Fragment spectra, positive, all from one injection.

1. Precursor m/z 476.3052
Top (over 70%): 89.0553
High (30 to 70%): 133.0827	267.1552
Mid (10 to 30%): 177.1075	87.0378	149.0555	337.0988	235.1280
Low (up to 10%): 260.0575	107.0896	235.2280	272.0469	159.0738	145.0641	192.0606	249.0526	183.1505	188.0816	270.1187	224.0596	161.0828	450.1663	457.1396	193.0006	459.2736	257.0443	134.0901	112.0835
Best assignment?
Ion formula probably C20H46NO11+. This scan alone may not settle the call. Some main peaks are unassigned, so the spectrum may be mixed. Eluted at 3.3 min.

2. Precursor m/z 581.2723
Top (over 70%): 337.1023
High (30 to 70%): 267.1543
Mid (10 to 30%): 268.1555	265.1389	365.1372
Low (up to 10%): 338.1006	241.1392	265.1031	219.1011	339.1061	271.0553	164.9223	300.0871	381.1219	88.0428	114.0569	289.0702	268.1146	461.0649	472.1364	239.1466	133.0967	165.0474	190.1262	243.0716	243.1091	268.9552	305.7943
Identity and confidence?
Ion formula probably C31H42NaO9+. This scan alone may not settle the call. Eluted at 3.3 min.

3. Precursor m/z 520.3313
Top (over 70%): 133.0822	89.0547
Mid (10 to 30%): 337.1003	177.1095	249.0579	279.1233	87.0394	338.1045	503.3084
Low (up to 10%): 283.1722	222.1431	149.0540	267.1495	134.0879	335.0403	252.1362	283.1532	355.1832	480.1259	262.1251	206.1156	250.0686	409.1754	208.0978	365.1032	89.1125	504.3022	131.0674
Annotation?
Ion formula C22H50NO12+; adduct and structure open. This scan alone may not settle the call. Some main peaks are unassigned, so the spectrum may be mixed. Eluted at 3.4 min.

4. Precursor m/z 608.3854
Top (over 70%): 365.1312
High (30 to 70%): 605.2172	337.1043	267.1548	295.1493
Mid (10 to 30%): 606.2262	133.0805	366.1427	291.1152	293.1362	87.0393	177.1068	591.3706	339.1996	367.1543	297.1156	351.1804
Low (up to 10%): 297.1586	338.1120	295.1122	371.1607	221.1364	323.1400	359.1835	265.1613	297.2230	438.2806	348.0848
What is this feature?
Ion formula probably C26H58NO14+. This scan alone may not settle the call. Some main peaks are unassigned, so the spectrum may be mixed. Eluted at 3.4 min.

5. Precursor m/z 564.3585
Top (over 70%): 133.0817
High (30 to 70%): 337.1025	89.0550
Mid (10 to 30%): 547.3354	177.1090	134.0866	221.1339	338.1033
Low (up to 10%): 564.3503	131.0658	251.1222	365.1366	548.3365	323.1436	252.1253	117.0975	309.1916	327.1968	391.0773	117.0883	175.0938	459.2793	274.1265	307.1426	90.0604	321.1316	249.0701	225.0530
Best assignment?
Ion formula C24H54NO13+; adduct and structure open. This scan alone may not settle the call. Some main peaks are unassigned, so the spectrum may be mixed. Eluted at 3.5 min.

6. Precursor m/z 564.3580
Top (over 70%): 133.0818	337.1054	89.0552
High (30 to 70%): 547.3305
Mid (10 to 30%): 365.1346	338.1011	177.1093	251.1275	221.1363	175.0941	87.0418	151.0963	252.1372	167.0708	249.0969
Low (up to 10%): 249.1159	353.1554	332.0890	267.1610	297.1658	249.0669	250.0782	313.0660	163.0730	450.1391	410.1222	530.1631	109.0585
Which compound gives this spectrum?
Mass differences fit NH3 to 547.3305. Ion formula probably C24H54NO13+. Some main peaks are unassigned, so the spectrum may be mixed. Eluted at 3.5 min.

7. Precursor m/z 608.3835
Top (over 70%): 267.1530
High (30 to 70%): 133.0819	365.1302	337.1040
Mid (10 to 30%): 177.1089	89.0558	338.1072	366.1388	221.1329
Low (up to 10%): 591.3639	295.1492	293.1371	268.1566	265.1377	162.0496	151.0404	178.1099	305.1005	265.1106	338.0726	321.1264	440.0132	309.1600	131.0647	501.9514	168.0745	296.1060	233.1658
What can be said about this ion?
Ion formula probably C26H58NO14+. This scan alone may not settle the call. Some main peaks are unassigned, so the spectrum may be mixed. Eluted at 3.5 min.

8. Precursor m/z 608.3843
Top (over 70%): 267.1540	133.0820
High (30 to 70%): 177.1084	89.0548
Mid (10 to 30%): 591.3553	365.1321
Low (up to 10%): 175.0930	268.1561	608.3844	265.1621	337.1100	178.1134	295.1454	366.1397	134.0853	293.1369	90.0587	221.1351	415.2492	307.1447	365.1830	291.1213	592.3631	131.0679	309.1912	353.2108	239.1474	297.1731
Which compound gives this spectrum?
Ion formula probably C26H58NO14+. This scan alone may not settle the call. Some main peaks are unassigned, so the spectrum may be mixed. Eluted at 3.6 min.

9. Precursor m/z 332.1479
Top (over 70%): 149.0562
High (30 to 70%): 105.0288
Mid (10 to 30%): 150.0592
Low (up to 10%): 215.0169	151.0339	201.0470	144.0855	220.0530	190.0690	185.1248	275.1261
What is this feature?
Ion formula C18H22NO5+; adduct and structure open. This scan alone may not settle the call. Some main peaks are unassigned, so the spectrum may be mixed. Eluted at 3.6 min.

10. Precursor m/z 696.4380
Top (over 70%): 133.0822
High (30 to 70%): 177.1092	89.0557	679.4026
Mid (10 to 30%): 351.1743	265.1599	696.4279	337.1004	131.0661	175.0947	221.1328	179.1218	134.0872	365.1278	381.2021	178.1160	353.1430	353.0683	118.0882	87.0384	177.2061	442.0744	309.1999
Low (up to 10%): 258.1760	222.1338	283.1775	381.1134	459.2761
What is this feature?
Ion formula probably C30H66NO16+. This scan alone may not settle the call. Some main peaks are unassigned, so the spectrum may be mixed. Eluted at 3.7 min.

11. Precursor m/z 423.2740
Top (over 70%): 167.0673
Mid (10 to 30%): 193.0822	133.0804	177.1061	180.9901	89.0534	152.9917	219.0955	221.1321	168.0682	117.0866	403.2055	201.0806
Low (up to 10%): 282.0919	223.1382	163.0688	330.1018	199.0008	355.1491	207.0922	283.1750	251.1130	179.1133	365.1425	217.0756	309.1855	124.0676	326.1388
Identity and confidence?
Ion formula probably C24H39O6+. This scan alone may not settle the call. Some main peaks are unassigned, so the spectrum may be mixed. Eluted at 3.7 min.

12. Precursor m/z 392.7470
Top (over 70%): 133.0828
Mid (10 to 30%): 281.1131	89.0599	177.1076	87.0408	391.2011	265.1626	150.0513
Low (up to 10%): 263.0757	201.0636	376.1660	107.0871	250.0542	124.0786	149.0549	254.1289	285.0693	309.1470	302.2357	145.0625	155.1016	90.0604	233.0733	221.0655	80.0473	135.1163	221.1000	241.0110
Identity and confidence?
Low-mass fragments fit 135.1163 C10H15+, 89.0599 C4H9O2+. Eluted at 3.8 min.

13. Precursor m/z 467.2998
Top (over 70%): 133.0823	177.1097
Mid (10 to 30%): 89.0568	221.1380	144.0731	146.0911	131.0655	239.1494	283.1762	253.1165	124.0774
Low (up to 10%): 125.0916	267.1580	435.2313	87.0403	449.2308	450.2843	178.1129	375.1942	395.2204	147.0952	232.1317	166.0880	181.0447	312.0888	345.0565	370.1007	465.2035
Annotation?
Ion formula probably C26H43O7+. This scan alone may not settle the call. Some main peaks are unassigned, so the spectrum may be mixed. Eluted at 3.8 min.

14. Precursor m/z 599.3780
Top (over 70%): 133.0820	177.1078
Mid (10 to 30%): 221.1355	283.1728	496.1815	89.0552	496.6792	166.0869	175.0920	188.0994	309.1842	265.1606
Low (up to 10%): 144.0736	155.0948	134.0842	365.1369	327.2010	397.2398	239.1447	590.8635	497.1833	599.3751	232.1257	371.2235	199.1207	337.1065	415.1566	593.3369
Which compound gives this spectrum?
Ion formula probably C32H55O10+. This scan alone may not settle the call. Some main peaks are unassigned, so the spectrum may be mixed. Eluted at 4.1 min.

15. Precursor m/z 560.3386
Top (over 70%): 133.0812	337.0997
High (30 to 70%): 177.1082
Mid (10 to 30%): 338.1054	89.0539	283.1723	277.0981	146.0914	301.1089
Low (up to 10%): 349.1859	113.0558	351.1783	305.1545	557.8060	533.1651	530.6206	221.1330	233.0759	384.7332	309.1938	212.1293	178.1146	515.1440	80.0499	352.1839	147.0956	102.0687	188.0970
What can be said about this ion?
Low-mass fragments fit 146.0914 C5H12N3O2+, 80.0499 C5H6N+. Eluted at 4.2 min.

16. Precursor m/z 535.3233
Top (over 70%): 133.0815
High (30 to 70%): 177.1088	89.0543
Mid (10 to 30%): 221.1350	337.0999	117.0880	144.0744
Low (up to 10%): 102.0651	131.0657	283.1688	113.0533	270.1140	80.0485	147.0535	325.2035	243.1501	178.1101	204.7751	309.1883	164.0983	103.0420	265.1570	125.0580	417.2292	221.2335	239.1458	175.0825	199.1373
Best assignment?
Low-mass fragments fit 102.0651 C3H8N3O+, 80.0485 C5H6N+. Eluted at 4.4 min.

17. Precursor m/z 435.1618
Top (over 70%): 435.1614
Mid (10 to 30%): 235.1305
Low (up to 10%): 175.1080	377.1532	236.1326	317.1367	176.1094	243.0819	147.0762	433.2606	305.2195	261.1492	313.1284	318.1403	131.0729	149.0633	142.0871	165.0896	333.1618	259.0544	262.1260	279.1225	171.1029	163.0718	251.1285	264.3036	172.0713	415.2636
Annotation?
Ion formula probably C20H28NaO9+. This scan alone may not settle the call. Eluted at 5.0 min.

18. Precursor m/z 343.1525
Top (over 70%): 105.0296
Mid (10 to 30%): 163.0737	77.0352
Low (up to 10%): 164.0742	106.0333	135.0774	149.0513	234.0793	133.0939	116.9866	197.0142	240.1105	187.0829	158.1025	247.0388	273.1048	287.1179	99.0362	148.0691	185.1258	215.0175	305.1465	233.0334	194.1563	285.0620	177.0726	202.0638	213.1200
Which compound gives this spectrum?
Ion formula C20H23O5+; adduct and structure open. Some main peaks are unassigned, so the spectrum may be mixed. Eluted at 5.0 min.

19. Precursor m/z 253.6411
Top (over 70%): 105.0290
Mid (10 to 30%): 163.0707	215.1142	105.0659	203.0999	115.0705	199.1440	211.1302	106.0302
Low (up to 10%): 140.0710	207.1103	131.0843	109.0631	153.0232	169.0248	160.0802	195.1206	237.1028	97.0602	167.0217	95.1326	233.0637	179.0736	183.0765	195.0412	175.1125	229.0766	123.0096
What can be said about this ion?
No annotation. Eluted at 5.1 min.

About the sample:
Sample origin: Homo sapiens
Mass spectrometer: maXis
Study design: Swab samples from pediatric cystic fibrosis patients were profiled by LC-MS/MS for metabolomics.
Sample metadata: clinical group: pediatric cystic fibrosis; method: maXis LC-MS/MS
Project: Pediatric CF samples
Tags: Cystic fibrosis, pediatric
MassIVE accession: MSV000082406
